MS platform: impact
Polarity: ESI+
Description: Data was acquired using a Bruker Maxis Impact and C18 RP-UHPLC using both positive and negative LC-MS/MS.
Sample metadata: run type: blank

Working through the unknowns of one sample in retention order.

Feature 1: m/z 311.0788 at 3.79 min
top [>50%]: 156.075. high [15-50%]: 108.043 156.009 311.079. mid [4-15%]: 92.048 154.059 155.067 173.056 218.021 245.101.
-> Main product ions: 245.101 C12H13N4O2+, 156.075 C6H10N3O2+, 154.059 C6H8N3O2+, 108.043 C6H6NO+. [M+H]+ of C12H14N4O4S, probably Sulfadimethoxine, COc1cc(NS(=O)(=O)c2ccc(N)cc2)nc(OC)n1.
Chance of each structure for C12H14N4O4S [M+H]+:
- 0.79 Sulfadimethoxine, COc1cc(NS(=O)(=O)c2ccc(N)cc2)nc(OC)n1
- 0.09 sulphamoprine, COc1cc(OC)nc(NS(=O)(=O)c2ccc(N)cc2)n1
- 0.05 Sulfadoxine, COc1ncnc(NS(=O)(=O)c2ccc(N)cc2)c1OC
- 0.07 none of these

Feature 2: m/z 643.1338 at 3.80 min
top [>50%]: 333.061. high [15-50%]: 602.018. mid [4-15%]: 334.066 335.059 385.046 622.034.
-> Tentative composition C24H28N8NaO8S2+.

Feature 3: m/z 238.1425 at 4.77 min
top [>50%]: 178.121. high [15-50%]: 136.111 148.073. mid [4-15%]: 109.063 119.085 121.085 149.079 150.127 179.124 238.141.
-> Precursor loses C2H4O2 to 178.121. Assigned ions: 178.121 C11H16NO+, 150.127 C10H16N+, 136.111 C9H14N+, 121.085 C5H13O3+, 119.085 C9H11+, 109.063 C7H9O+. Ion C13H20NO3+, likely [M+H]+ of C13H19NO3; structure open.

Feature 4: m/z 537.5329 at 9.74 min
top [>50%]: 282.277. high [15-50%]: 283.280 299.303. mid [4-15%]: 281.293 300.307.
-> Peaks explained: 299.303 C18H39N2O+, 282.277 C18H36NO+, 281.293 C18H37N2+. Tentatively N-[2-(hexadecanoylamino)ethyl]hexadecanamide, CCCCCCCCCCCCCCCC(=O)NCCNC(=O)CCCCCCCCCCCCCCC or a related isomer (C34H68N2O2, [M+H]+).
Chance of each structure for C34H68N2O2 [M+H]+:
- 0.68 N-[2-(hexadecanoylamino)ethyl]hexadecanamide, CCCCCCCCCCCCCCCC(=O)NCCNC(=O)CCCCCCCCCCCCCCC
- 0.32 none of these

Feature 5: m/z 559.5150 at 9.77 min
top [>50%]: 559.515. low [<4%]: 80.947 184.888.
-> Ion formula C34H68N2NaO2+; adduct and structure open. Another ion of the same compound would help confirm this.

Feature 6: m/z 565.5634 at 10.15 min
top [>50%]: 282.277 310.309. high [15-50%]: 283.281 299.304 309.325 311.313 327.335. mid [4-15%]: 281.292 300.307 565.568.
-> Main product ions: 310.309 C20H40NO+, 282.277 C18H36NO+. Likely N-[2-(hexadecanoylamino)ethyl]octadecanamide, CCCCCCCCCCCCCCCCCC(=O)NCCNC(=O)CCCCCCCCCCCCCCC or a close isomer (C36H72N2O2, [M+H]+).
Chance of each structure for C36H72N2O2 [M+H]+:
- 0.73 N-[2-(hexadecanoylamino)ethyl]octadecanamide, CCCCCCCCCCCCCCCCCC(=O)NCCNC(=O)CCCCCCCCCCCCCCC
- 0.27 none of these

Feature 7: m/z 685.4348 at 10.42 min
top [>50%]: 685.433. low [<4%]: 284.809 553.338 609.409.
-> [M+Na]+ of C42H63O4P, probably Tris(2,4-di-tert-butylphenyl)phosphate, CC(C)(C)c1ccc(OP(=O)(Oc2ccc(C(C)(C)C)cc2C(C)(C)C)Oc2ccc(C(C)(C)C)cc2C(C)(C)C)c(C(C)(C)C)c1. Class: Organic phosphoric acids and derivatives. Another ion of the same compound would help confirm this.

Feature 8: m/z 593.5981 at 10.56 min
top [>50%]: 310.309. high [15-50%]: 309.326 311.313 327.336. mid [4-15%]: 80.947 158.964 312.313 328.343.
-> Assigned ions: 327.336 C20H43N2O+, 310.309 C20H40NO+, 309.326 C20H41N2+. Likely CCCCCCCCCCCCCCCCCC(=O)NCCNC(=O)CCCCCCCCCCCCCCCCC or a close isomer (C38H76N2O2, [M+H]+).
Chance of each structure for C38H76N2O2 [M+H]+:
- 0.75 CCCCCCCCCCCCCCCCCC(=O)NCCNC(=O)CCCCCCCCCCCCCCCCC
- 0.25 none of these

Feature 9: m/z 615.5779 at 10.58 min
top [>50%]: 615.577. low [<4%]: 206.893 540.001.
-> Reads as inorganic or metal-containing ion. A better scan would help confirm this.

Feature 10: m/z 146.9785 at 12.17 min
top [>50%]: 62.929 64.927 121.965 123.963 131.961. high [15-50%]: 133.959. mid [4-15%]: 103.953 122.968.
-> Reads as inorganic or metal-containing ion.

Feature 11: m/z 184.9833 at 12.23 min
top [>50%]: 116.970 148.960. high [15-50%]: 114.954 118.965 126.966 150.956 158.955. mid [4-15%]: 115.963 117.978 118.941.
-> Reads as inorganic or metal-containing ion.
